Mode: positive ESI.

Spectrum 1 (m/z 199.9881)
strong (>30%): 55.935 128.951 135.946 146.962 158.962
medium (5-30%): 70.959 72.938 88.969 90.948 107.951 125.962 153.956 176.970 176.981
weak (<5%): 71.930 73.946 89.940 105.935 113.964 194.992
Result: Likely inorganic or metal-containing ion. (p = 0.80). It comes off at 7.4 min.

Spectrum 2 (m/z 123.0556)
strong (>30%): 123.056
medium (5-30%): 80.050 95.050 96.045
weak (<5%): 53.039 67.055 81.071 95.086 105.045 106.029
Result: [M+H]+ of C6H6N2O; a weak lead is Nicotinamide, NC(=O)c1cccnc1 or something close to it. (p = 0.67). It comes off at 7.4 min.
Candidates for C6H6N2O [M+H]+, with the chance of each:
  Nicotinamide, NC(=O)c1cccnc1 42%
  not listed 58%

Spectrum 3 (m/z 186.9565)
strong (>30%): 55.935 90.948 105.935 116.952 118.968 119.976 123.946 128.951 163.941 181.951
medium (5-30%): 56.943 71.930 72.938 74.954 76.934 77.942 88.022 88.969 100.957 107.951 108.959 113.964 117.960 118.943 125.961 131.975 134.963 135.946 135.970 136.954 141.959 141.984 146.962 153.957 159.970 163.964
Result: Likely inorganic or metal-containing ion. (p = 0.80). It comes off at 7.4 min.

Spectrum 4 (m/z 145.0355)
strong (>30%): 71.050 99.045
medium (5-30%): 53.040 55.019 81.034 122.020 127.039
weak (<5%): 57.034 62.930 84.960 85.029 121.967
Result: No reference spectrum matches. No formula scored well. It comes off at 7.4 min.

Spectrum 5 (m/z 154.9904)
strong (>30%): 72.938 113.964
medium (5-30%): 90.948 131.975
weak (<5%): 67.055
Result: Likely inorganic or metal-containing ion. (p = 0.80). It comes off at 7.4 min.

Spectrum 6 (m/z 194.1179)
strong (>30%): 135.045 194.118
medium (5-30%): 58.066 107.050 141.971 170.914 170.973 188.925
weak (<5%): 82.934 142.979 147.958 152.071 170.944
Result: [M]+ of C11H16NO2; best candidate, uncertain: (4-carboxyphenyl)methyl-trimethylazanium, C[N+](C)(C)Cc1ccc(C(=O)O)cc1. A better scan would help confirm this. (p = 0.62). It comes off at 7.5 min.
Candidates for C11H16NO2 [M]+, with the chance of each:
  (4-carboxyphenyl)methyl-trimethylazanium, C[N+](C)(C)Cc1ccc(C(=O)O)cc1 62%
  (3-carboxyphenyl)methyl-trimethylazanium, C[N+](C)(C)Cc1cccc(C(=O)O)c1 3%
  not listed 35%

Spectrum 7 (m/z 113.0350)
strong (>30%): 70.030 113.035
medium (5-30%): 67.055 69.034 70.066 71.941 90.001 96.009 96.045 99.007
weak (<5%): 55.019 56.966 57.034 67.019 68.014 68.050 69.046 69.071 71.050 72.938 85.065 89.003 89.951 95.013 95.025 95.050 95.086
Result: [M+H]+ of C4H4N2O2, probably Uracil, O=c1cc[nH]c(=O)[nH]1. It comes off at 7.5 min.

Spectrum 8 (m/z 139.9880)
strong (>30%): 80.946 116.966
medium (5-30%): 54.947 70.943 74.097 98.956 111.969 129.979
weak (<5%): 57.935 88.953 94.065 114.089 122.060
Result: Likely inorganic or metal-containing ion. (p = 0.80). It comes off at 7.5 min.

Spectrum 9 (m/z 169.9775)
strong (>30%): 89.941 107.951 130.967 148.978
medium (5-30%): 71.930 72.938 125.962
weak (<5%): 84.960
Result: Likely inorganic or metal-containing ion. (p = 0.80). It comes off at 7.5 min.

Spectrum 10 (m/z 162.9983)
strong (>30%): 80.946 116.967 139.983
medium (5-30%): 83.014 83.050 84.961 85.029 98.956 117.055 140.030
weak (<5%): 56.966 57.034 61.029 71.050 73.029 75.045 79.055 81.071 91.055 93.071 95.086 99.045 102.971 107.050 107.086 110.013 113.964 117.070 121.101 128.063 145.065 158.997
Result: Likely inorganic or metal-containing ion. A better scan would help confirm this. (p = 0.78). It comes off at 7.5 min.

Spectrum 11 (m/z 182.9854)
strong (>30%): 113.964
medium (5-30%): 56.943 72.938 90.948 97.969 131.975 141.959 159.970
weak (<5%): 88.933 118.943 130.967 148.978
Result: Likely inorganic or metal-containing ion. (p = 0.80). It comes off at 7.5 min.

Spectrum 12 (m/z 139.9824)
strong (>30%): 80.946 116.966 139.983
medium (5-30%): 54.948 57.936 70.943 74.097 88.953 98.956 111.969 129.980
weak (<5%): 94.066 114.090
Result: Likely inorganic or metal-containing ion. (p = 0.80). It comes off at 7.5 min.

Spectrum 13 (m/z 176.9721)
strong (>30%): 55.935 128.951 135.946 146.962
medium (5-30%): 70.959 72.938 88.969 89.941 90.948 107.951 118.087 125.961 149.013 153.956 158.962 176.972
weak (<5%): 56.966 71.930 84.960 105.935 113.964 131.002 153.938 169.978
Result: Likely inorganic or metal-containing ion. (p = 0.80). It comes off at 7.5 min.

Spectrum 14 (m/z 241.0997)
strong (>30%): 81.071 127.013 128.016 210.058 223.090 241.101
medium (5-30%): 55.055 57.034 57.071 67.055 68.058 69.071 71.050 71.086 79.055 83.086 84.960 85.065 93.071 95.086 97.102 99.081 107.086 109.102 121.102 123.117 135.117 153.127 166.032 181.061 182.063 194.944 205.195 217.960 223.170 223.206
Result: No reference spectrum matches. No formula scored well. Losses from the precursor: H2O to 223.090, CH5N to 210.058. Small ions: 81.071 C6H9+, 69.071 C5H9+, 57.071 C4H9+. It comes off at 7.5 min.

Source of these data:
Organism or sample type: Mus musculus
Instrument: Q Exactive Plus
This injection: extract: methanol-water then dichloromethane-methanol; treatment: uninfected control; latitude and longitude as deposited: 35.19 N, 97.44 W; health: healthy; material: plasma; method: C8 reverse phase, positive polarity, ddMS2, Q Exactive Plus
Project: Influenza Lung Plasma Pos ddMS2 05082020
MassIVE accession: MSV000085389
